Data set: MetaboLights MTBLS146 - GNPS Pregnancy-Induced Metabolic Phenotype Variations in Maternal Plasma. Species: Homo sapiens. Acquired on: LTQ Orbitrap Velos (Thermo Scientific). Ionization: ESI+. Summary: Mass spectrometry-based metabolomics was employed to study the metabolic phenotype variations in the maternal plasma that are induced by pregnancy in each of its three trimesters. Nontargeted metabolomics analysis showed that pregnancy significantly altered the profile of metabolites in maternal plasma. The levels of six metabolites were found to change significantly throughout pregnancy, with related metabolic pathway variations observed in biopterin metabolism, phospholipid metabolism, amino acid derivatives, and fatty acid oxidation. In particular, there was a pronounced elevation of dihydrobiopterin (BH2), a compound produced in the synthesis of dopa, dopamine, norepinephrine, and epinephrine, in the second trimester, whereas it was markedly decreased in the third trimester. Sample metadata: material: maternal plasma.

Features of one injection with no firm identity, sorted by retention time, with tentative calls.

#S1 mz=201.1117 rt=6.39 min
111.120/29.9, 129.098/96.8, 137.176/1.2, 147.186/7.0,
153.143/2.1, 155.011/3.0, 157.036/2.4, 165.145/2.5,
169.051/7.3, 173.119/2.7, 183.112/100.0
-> Tentative composition C10H17O4+. A better scan would help confirm this. Much of the strong signal is not assigned to this ion.

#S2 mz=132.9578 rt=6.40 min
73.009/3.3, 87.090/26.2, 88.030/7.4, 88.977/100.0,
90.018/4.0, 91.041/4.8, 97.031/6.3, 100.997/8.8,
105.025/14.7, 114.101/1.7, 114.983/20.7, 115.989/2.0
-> Likely inorganic or metal-containing ion. A better scan would help confirm this. (p = 0.70)

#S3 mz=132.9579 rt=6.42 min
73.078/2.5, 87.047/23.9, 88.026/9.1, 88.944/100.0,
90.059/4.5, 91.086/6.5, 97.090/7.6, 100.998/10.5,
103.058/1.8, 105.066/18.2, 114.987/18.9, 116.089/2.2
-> Likely inorganic or metal-containing ion. A better scan would help confirm this. (p = 0.66)

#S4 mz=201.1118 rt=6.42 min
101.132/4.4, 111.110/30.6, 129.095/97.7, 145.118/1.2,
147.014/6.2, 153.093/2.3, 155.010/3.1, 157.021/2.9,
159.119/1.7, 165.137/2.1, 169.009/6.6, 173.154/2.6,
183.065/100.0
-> Tentative composition C10H17O4+. A better scan would help confirm this. Much of the strong signal is not assigned to this ion.

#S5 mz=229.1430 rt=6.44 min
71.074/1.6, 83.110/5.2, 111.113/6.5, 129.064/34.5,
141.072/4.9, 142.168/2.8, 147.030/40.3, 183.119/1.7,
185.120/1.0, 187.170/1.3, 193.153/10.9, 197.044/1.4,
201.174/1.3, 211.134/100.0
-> Tentative composition C12H21O4+. A better scan would help confirm this. (p = 0.74)

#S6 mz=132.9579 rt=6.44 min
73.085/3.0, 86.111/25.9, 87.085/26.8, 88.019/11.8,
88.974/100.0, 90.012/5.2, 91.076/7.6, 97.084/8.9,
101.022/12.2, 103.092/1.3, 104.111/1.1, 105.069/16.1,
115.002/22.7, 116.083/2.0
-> Likely inorganic or metal-containing ion. A better scan would help confirm this. (p = 0.69)

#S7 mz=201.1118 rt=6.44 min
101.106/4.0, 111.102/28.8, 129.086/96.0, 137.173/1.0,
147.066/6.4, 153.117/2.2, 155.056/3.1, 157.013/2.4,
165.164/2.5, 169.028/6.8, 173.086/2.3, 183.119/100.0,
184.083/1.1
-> Tentative composition C10H17O4+. A better scan would help confirm this. Much of the strong signal is not assigned to this ion.

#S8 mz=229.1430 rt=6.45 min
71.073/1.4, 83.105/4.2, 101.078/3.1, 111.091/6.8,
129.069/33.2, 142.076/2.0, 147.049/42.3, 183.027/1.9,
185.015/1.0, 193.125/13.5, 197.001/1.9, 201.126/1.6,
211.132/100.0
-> Mass differences fit H2O to 211.132. Tentative composition C12H21O4+. A better scan would help confirm this. (p = 0.73)

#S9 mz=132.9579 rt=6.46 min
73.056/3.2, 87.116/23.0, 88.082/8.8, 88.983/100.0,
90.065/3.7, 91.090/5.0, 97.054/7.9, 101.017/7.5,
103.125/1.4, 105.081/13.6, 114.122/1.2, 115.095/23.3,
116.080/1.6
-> Likely inorganic or metal-containing ion. A better scan would help confirm this. (p = 0.77)

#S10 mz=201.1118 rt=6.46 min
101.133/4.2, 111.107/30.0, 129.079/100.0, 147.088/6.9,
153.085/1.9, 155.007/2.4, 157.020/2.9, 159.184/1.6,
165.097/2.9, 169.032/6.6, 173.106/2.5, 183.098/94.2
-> Tentative composition C10H17O4+. A better scan would help confirm this. Much of the strong signal is not assigned to this ion.

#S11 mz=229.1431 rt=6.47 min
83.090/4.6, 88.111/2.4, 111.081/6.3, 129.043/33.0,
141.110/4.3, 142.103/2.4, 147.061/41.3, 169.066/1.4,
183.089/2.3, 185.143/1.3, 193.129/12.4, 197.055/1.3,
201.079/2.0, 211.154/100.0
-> Ion formula C12H21O4+; adduct and structure open. A better scan would help confirm this. Much of the strong signal is not assigned to this ion.

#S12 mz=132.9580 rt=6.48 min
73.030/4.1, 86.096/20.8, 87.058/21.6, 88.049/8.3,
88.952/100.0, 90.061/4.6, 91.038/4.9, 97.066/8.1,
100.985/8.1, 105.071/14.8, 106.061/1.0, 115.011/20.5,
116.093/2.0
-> Likely inorganic or metal-containing ion. A better scan would help confirm this. (p = 0.65)

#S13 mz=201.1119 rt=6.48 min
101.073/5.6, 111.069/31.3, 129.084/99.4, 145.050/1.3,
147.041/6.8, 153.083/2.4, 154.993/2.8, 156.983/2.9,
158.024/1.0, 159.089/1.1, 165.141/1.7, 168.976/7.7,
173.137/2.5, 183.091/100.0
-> Tentative composition C10H17O4+. A better scan would help confirm this. Much of the strong signal is not assigned to this ion.

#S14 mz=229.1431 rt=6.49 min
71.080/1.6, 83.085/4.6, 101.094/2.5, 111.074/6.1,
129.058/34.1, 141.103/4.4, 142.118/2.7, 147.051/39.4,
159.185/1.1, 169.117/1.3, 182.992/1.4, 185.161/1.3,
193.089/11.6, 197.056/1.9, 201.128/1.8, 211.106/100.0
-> Tentative composition C12H21O4+. A better scan would help confirm this. Much of the strong signal is not assigned to this ion.

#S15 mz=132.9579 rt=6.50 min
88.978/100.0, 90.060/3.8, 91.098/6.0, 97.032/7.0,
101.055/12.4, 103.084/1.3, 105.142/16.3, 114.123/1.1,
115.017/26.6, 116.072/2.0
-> Likely inorganic or metal-containing ion. A better scan would help confirm this. (p = 0.72)

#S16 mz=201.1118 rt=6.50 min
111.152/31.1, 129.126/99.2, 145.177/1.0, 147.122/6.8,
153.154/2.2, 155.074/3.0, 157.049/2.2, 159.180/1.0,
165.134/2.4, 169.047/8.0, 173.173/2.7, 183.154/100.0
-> Tentative composition C10H17O4+. A better scan would help confirm this. Much of the strong signal is not assigned to this ion.

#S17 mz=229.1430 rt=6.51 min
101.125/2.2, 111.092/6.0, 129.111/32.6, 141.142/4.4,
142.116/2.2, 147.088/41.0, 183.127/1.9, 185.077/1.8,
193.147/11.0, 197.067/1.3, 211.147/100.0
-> Ion formula C12H21O4+; adduct and structure open. A better scan would help confirm this. Much of the strong signal is not assigned to this ion.

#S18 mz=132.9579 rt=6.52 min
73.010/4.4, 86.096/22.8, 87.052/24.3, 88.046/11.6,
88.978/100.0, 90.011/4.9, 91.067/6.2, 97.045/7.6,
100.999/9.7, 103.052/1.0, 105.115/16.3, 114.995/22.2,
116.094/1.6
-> Likely inorganic or metal-containing ion. A better scan would help confirm this. (p = 0.70)

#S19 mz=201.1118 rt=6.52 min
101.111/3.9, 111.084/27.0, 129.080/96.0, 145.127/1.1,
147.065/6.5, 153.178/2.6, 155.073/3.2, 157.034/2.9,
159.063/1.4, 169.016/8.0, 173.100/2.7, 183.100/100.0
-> Mass differences fit H2O to 183.100. Tentative composition C10H17O4+. A better scan would help confirm this. Much of the strong signal is not assigned to this ion.

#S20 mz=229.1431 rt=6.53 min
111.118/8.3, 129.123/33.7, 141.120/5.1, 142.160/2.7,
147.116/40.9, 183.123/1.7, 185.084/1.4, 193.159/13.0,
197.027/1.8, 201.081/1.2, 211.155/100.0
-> Tentative composition C12H21O4+. A better scan would help confirm this. Much of the strong signal is not assigned to this ion.

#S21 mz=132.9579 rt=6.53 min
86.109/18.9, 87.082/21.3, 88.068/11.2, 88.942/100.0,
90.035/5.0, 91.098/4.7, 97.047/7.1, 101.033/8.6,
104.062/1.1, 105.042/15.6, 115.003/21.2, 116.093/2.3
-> Likely inorganic or metal-containing ion. A better scan would help confirm this. (p = 0.66)

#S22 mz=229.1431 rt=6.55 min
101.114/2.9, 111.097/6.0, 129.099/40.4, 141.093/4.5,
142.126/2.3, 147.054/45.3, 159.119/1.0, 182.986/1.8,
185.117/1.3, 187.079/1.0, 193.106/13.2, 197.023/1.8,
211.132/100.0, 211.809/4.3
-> Mass differences fit H2O to 211.132. Tentative composition C12H21O4+. A better scan would help confirm this. (p = 0.86)

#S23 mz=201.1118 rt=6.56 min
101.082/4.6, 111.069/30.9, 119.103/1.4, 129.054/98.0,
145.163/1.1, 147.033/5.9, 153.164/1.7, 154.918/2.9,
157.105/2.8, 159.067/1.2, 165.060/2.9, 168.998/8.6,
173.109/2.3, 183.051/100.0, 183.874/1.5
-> Tentative composition C10H17O4+. A better scan would help confirm this. Much of the strong signal is not assigned to this ion.

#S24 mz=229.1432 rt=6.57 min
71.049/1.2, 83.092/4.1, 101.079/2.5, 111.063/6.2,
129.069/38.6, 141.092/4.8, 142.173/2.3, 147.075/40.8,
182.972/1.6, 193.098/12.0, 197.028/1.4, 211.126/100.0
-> Tentative composition C12H21O4+. A better scan would help confirm this. Much of the strong signal is not assigned to this ion.

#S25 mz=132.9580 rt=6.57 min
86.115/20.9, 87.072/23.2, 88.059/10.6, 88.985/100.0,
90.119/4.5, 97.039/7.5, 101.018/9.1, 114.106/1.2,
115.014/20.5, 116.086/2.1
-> Likely inorganic or metal-containing ion. A better scan would help confirm this. (p = 0.67)
